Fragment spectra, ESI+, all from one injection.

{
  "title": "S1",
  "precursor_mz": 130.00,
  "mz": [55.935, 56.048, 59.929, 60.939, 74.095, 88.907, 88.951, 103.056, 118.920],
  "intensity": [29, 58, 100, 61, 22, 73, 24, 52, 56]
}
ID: Reads as inorganic or metal-containing ion. A better scan would help confirm this. Retention 3.3 min.

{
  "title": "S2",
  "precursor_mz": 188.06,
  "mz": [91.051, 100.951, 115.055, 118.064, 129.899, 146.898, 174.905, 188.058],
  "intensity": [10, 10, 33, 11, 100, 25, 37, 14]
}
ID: Reads as inorganic or metal-containing ion. Retention 3.3 min.

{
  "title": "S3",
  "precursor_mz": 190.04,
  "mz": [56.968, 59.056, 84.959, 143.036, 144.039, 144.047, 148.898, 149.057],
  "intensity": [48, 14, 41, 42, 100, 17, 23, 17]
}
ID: Reads as inorganic or metal-containing ion. A better scan would help confirm this. Retention 3.3 min.

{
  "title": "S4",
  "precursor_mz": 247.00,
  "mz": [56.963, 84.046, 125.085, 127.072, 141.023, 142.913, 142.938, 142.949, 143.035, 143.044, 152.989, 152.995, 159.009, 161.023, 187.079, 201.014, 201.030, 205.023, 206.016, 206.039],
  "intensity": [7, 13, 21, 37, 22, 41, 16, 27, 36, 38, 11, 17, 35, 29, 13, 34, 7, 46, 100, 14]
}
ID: Reads as inorganic or metal-containing ion. A better scan would help confirm this. Retention 3.3 min.

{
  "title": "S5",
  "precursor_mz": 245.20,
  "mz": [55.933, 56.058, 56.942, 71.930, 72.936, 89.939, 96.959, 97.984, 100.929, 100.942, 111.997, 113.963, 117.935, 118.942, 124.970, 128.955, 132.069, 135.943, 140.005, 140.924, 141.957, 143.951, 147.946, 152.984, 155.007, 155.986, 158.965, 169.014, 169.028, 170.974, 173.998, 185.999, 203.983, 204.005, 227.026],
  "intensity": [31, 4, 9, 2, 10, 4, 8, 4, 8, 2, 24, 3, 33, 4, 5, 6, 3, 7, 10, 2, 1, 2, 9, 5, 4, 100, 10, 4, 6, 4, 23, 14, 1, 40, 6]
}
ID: Reads as inorganic or metal-containing ion. A better scan would help confirm this. Retention 3.3 min.

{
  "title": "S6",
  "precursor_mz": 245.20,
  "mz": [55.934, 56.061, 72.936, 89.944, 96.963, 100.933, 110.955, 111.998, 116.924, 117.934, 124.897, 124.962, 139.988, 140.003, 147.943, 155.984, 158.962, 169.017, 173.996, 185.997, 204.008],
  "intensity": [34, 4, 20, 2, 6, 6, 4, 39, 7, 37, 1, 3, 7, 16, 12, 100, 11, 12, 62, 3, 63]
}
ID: Reads as inorganic or metal-containing ion. A better scan would help confirm this. Retention 3.3 min.

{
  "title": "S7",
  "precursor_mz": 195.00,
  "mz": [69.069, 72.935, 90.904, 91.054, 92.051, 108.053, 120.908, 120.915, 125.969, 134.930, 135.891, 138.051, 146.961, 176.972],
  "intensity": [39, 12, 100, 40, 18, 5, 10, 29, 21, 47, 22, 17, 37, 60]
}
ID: Reads as inorganic or metal-containing ion. Retention 3.3 min.

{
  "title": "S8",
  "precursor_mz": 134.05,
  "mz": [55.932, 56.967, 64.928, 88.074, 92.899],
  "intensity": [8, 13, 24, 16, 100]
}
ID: Reads as inorganic or metal-containing ion. A better scan would help confirm this. Retention 3.3 min.

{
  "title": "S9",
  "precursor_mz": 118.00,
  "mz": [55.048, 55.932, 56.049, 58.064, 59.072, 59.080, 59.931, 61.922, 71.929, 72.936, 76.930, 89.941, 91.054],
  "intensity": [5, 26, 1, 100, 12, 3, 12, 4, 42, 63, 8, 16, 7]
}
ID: Reads as inorganic or metal-containing ion. Retention 3.3 min.

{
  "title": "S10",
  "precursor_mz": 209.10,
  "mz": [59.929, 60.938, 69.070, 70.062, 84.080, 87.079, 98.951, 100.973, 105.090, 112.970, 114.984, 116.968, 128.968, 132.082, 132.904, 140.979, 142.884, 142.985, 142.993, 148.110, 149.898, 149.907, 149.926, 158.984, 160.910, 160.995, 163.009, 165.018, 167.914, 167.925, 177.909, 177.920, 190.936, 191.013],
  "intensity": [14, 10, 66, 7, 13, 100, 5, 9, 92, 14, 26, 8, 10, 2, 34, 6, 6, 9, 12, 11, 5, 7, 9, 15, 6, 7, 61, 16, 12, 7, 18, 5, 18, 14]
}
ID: Reads as inorganic or metal-containing ion. A better scan would help confirm this. Retention 3.3 min.

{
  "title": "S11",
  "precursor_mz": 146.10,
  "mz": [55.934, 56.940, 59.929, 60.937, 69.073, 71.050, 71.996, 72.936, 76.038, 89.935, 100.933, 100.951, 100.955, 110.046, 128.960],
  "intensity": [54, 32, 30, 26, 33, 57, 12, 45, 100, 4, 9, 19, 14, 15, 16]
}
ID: Reads as inorganic or metal-containing ion. A better scan would help confirm this. Retention 3.3 min.

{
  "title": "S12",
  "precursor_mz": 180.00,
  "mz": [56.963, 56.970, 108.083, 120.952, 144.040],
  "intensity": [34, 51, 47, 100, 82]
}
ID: Reads as inorganic or metal-containing ion. A better scan would help confirm this. Retention 3.3 min.

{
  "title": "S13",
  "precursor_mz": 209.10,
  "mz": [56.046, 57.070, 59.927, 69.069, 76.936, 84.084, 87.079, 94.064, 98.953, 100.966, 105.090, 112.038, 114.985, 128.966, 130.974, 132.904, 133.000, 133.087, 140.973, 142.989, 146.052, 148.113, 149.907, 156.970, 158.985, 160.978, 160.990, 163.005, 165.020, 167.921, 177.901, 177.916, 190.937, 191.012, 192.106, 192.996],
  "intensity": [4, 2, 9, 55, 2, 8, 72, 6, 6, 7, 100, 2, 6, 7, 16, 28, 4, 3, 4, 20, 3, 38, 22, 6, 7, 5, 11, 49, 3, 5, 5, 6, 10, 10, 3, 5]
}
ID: Reads as inorganic or metal-containing ion. A better scan would help confirm this. Retention 3.3 min.

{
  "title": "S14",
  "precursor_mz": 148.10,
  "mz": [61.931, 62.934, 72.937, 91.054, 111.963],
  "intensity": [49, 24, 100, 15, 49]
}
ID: Reads as inorganic or metal-containing ion. A better scan would help confirm this. Retention 3.3 min.

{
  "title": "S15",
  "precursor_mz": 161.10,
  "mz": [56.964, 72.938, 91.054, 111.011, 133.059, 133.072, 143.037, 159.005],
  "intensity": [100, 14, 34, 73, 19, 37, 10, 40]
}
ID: Reads as inorganic or metal-containing ion. A better scan would help confirm this. Retention 3.3 min.

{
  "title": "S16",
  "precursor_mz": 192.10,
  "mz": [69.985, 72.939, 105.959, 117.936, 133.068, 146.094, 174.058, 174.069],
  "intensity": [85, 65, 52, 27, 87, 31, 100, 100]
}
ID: Reads as inorganic or metal-containing ion. A better scan would help confirm this. Retention 3.3 min.

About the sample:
Species: Mus musculus
Acquired on: ABI Sciex 5600 TripleTOF
This injection: treatment: PCB126; material: serum; genotype: wild type; chromatography: Reversed phase; ACQUITY UPLC BEH C18 (100 x 2.1mm,1.7um)
Title: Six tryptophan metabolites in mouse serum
